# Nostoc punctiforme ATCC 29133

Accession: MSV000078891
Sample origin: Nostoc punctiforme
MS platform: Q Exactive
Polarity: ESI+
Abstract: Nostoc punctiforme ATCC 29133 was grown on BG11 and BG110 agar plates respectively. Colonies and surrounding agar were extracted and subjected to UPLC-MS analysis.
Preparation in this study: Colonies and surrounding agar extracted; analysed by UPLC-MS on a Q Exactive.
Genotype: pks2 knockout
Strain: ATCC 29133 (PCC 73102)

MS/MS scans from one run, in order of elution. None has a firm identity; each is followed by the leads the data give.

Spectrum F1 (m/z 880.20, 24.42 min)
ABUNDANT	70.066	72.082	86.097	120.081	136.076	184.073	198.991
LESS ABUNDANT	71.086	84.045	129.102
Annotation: Fragments with one fitting formula: 136.076 C8H10NO+, 86.097 C5H12N+, 72.082 C4H10N+, 71.086 C5H11+, 70.066 C4H8N+.

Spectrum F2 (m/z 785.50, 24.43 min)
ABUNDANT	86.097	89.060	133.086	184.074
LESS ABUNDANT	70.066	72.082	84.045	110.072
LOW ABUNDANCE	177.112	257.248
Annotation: Fragments with one fitting formula: 133.086 C6H13O3+, 89.060 C4H9O2+, 86.097 C5H12N+, 72.082 C4H10N+, 70.066 C4H8N+.

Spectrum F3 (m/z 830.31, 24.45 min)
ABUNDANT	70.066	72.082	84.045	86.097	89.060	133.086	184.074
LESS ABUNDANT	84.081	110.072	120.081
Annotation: Fragments with one fitting formula: 133.086 C6H13O3+, 89.060 C4H9O2+, 86.097 C5H12N+, 84.045 C4H6NO+, 70.066 C4H8N+.
